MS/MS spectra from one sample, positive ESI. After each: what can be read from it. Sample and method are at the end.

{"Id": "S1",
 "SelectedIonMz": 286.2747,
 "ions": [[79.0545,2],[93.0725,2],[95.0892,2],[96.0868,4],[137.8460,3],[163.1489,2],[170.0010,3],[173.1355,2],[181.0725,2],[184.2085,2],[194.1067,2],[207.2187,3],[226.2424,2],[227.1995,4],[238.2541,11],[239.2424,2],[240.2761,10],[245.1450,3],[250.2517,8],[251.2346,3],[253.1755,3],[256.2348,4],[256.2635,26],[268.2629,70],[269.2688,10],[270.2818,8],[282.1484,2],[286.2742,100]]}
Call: Best ion formula, uncertain: C17H36NO2+. This scan alone may not settle the call. (p = 0.89). Elutes at 5.4 min.
Peaks:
227.1995 = C14H27O2+ (loss of C3H9N)
238.2541 = C16H32N+ (loss of CH4O2)
250.2517 = C17H32N+ (loss of 2 H2O)
256.2635 = C16H34NO+ (loss of CH2O)
268.2629 = C17H34NO+ (loss of H2O)
286.2742 = precursor

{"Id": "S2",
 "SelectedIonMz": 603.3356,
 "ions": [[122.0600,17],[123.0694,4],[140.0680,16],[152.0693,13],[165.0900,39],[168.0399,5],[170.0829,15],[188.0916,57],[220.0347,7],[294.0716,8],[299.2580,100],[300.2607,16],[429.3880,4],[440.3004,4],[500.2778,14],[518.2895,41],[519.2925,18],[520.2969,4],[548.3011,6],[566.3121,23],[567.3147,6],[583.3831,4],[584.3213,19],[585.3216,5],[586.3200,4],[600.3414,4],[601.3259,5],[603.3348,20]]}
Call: Formula: undetermined. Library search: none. Elutes at 5.4 min.

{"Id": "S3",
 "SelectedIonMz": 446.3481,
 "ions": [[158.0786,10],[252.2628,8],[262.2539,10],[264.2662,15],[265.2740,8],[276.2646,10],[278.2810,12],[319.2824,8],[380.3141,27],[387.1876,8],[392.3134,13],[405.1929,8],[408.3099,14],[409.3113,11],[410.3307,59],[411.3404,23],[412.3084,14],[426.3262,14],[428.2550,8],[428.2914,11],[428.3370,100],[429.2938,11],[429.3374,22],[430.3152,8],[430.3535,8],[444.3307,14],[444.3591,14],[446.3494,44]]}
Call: Best ion formula, uncertain: C24H48NO6+. (p = 0.84). Elutes at 5.4 min.
Peaks:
264.2662 = C18H34N+
319.2824 = C18H39O4+
380.3141 = C23H42NO3+ (loss of CH6O3)
410.3307 = C24H44NO4+ (loss of 2 H2O)
412.3084 = C23H42NO5+ (loss of CH6O)
428.3370 = C24H46NO5+ (loss of H2O)
430.3152 = C23H44NO6+ (loss of CH4)
446.3494 = precursor

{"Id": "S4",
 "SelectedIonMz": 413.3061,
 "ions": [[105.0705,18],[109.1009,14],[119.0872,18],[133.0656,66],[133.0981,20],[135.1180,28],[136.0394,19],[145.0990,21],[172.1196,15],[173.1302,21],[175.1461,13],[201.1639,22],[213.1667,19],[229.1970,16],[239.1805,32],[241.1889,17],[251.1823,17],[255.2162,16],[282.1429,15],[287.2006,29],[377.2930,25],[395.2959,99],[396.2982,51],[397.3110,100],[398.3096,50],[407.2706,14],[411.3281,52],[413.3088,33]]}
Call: Best ion formula, uncertain: C27H41O3+. Elutes at 5.4 min.

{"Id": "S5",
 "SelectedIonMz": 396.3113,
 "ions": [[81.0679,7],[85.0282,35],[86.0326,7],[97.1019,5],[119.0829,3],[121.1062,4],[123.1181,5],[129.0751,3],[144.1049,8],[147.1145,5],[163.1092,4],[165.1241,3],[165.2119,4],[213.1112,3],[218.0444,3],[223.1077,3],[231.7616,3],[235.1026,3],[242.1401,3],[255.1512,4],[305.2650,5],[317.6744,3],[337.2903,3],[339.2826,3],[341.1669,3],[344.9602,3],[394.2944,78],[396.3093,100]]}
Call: Best ion formula, uncertain: C23H42NO4+. Elutes at 5.4 min.

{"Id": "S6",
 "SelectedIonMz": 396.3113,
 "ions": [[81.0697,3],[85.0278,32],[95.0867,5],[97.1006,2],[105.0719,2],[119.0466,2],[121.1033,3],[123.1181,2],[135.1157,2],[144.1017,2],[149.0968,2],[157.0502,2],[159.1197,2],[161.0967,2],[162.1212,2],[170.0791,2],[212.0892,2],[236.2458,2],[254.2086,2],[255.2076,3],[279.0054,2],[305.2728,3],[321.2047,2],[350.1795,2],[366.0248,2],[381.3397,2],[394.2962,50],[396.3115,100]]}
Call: Best ion formula, uncertain: C23H42NO4+. Elutes at 5.4 min.

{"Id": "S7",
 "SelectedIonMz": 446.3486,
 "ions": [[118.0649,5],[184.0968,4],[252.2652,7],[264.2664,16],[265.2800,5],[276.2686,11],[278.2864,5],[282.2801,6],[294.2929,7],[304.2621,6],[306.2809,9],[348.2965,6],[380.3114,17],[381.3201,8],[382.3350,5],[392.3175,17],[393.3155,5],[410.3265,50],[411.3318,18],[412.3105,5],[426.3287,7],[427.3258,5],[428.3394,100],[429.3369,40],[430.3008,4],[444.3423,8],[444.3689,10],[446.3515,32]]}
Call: Ion C24H48NO6+, likely [M+H]+ of C24H47NO6; structure open. (p = 0.77). Elutes at 5.4 min.
Peaks:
118.0649 = C8H8N+
184.0968 = C9H14NO3+
264.2664 = C18H34N+
278.2864 = C19H36N+
282.2801 = C18H36NO+
382.3350 = C23H44NO3+ (loss of CH2O2 + H2O)
392.3175 = C24H42NO3+ (loss of 3 H2O)
410.3265 = C24H44NO4+ (loss of 2 H2O)
428.3394 = C24H46NO5+ (loss of H2O)
446.3515 = precursor

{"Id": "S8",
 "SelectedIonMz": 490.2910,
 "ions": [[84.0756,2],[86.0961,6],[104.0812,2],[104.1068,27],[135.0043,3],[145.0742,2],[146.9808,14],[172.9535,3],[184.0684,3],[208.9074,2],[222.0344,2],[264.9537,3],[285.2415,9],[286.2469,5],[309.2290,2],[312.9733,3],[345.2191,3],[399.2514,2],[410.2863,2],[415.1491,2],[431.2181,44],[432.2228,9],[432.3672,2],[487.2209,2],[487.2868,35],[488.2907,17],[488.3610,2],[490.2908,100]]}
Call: Likely the lipid LPC 14:0 (C22H46NO7P, [M+Na]+). (p = 0.80). Elutes at 5.4 min.
Peaks:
86.0961 = C5H12N+
104.1068 = C5H14NO+
146.9808 = C2H5NaO4P+
285.2415 = C17H33O3+
399.2514 = C18H40O7P+ (loss of C4H6NNa)
431.2181 = C19H37NaO7P+ (loss of C3H9N)
490.2908 = precursor

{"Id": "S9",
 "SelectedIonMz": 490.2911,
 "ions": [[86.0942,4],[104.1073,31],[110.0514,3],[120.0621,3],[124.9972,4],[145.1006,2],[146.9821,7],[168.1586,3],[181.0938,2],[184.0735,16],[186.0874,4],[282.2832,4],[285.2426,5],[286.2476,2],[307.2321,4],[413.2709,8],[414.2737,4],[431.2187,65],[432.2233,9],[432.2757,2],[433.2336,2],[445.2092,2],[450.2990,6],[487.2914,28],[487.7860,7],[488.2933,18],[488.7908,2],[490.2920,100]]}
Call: Likely the lipid LPC 14:0 (C22H46NO7P, [M+Na]+). (p = 0.81). Elutes at 5.4 min.
Peaks:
104.1073 = C5H14NO+
146.9821 = C2H5NaO4P+
285.2426 = C17H33O3+
431.2187 = C19H37NaO7P+ (loss of C3H9N)
490.2920 = precursor

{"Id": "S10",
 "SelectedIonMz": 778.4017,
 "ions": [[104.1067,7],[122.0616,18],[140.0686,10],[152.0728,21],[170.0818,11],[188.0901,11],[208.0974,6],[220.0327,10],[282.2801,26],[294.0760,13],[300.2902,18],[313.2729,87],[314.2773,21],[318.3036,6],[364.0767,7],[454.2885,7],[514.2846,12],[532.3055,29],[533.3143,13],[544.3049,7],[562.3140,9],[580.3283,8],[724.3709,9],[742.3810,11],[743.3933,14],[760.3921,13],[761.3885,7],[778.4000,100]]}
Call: Mass differences fit H2O to 760.3921, 2 H2O to 742.3810, 3 H2O to 724.3709. By mass alone: 104.1067 C5H14NO+. Formula: undetermined. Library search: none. Elutes at 5.5 min.

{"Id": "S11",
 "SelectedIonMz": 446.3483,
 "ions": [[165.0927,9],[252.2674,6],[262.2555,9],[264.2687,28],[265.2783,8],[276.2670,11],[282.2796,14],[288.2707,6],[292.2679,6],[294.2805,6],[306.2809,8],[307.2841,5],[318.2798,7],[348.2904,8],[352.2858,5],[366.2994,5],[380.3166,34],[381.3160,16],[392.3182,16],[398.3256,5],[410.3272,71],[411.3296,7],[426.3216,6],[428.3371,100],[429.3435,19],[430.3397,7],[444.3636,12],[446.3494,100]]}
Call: Ion formula C24H48NO6+; adduct and structure open. This scan alone may not settle the call. (p = 0.95). Elutes at 5.5 min.
Peaks:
165.0927 = C10H13O2+
252.2674 = C17H34N+
264.2687 = C18H34N+
282.2796 = C18H36NO+
294.2805 = C19H36NO+
318.2798 = C21H36NO+
348.2904 = C22H38NO2+ (loss of C2H10O4)
352.2858 = C21H38NO3+ (loss of C3H10O3)
366.2994 = C22H40NO3+ (loss of C2H8O3)
380.3166 = C23H42NO3+ (loss of CH6O3)
392.3182 = C24H42NO3+ (loss of 3 H2O)
398.3256 = C23H44NO4+ (loss of CH4O2)
410.3272 = C24H44NO4+ (loss of 2 H2O)
428.3371 = C24H46NO5+ (loss of H2O)
446.3494 = precursor

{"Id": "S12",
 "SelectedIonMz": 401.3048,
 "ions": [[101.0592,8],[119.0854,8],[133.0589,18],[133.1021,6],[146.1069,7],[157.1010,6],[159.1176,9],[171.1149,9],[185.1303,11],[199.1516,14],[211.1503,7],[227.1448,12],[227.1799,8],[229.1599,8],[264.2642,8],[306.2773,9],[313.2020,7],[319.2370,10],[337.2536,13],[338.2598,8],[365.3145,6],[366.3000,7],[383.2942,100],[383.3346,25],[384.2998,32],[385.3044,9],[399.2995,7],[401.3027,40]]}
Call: Best ion formula, uncertain: C26H41O3+. (p = 0.80). Elutes at 5.5 min.
Peaks:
101.0592 = C5H9O2+
119.0854 = C9H11+
133.1021 = C10H13+
157.1010 = C12H13+
159.1176 = C12H15+
211.1503 = C16H19+
227.1448 = C16H19O+
227.1799 = C17H23+
229.1599 = C16H21O+
337.2536 = C24H33O+ (loss of C2H8O2)
383.2942 = C26H39O2+ (loss of H2O)

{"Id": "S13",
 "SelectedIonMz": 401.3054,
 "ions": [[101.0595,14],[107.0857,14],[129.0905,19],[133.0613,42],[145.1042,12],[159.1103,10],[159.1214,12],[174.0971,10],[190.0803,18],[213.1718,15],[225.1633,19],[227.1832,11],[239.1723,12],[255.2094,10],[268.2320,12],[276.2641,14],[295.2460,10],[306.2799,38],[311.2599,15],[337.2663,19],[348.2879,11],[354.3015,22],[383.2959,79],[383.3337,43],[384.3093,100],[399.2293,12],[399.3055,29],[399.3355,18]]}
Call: Best ion formula, uncertain: C26H41O3+. Some main peaks are unassigned, so the spectrum may be mixed. Elutes at 5.5 min.

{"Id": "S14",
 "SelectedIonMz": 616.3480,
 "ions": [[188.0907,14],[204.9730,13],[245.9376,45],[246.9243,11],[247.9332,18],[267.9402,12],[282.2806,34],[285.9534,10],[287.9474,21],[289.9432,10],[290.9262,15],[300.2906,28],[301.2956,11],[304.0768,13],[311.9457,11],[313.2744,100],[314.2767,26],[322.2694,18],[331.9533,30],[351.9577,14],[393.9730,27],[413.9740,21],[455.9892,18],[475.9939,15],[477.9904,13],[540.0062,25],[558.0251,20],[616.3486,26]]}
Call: Ion formula C27H55NO12P+; adduct and structure open. This scan alone may not settle the call. Elutes at 5.5 min.

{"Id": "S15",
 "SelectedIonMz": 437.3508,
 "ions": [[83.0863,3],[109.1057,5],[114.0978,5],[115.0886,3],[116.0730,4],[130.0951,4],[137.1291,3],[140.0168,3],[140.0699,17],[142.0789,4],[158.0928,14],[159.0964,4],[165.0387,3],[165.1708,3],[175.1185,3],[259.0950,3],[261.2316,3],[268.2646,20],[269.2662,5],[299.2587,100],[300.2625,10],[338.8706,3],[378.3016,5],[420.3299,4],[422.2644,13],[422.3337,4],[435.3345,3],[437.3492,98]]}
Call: Likely the lipid FA 18:2 amide of arginine (C24H44N4O3, [M+H]+). (p = 0.82). Elutes at 5.6 min.
Peaks:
140.0699 = C7H10NO2+
158.0928 = C6H12N3O2+
268.2646 = C17H34NO+
299.2587 = C18H35O3+
378.3016 = C23H40NO3+ (loss of CH5N3)
437.3492 = precursor

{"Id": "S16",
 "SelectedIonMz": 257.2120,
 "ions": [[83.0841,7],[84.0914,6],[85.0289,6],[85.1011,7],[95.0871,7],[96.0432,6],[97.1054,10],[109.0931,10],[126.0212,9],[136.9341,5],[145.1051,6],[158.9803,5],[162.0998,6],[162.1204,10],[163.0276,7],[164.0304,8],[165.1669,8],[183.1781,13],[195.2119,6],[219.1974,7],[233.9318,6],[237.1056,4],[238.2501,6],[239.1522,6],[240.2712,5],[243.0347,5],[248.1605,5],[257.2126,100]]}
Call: Best ion formula, uncertain: C15H29O3+. This scan alone may not settle the call. Elutes at 5.6 min.

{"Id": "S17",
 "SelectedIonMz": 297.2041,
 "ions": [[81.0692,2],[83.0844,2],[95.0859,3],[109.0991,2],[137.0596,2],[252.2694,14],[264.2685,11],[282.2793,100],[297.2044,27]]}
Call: Ion formula C15H30NaO4+; adduct and structure open. Another ion of the same compound would help confirm this. Some main peaks are unassigned, so the spectrum may be mixed. Elutes at 5.6 min.

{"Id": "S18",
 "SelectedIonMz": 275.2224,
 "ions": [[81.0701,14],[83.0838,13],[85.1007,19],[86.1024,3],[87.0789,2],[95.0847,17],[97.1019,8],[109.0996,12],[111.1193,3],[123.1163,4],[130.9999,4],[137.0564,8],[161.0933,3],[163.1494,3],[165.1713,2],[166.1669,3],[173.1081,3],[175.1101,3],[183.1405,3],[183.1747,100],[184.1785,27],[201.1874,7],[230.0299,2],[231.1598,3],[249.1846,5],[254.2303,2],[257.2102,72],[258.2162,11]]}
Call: Likely the lipid MG 12:0 (C15H30O4, [M+H]+). (p = 0.89). Elutes at 5.6 min.
Peaks:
81.0701 = C6H9+
83.0838 = C6H11+
85.1007 = C6H13+
95.0847 = C7H11+
97.1019 = C7H13+
109.0996 = C8H13+
183.1747 = C12H23O+ (loss of C3H8O3)
257.2102 = C15H29O3+ (loss of H2O)

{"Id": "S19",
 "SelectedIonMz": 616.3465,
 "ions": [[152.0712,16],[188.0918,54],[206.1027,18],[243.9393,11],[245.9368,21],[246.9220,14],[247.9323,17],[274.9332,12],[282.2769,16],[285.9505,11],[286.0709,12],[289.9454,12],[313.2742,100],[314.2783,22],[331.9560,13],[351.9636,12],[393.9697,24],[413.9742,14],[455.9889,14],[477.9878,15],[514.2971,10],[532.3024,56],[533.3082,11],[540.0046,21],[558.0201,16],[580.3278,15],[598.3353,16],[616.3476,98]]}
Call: Ion C27H55NO12P+, likely [M+H]+ of C27H54NO12P; structure open. Class: Glycerophospholipids. (p = 0.86). Elutes at 5.6 min.
Chance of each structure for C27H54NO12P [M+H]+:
CCCCCCCCCCCCCCCC(=O)OCC(O)COP(=O)(O)OCCNCC1(O)OCC(O)C(O)C1O: 0.41
CCCCCCCCCCCCCCCC(=O)OC(CO)COP(=O)(O)OCCNCC1(O)OCC(O)C(O)C1O: 0.13
not listed: 0.46
Peaks:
152.0712 = C8H10NO2+
188.0918 = C8H14NO4+
206.1027 = C8H16NO5+
282.2769 = C18H36NO+
313.2742 = C19H37O3+
532.3024 = C26H47NO8P+ (loss of CH8O4)
580.3278 = C27H51NO10P+ (loss of 2 H2O)
598.3353 = C27H53NO11P+ (loss of H2O)
616.3476 = precursor

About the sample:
Species: Homo sapiens
MS platform: impact
Time: day 2
Extract: ethanol-water (9:1)
Clinical group: healthy
Material: feces
Method: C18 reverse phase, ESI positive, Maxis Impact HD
Title: Malawi Legume Study
Accession: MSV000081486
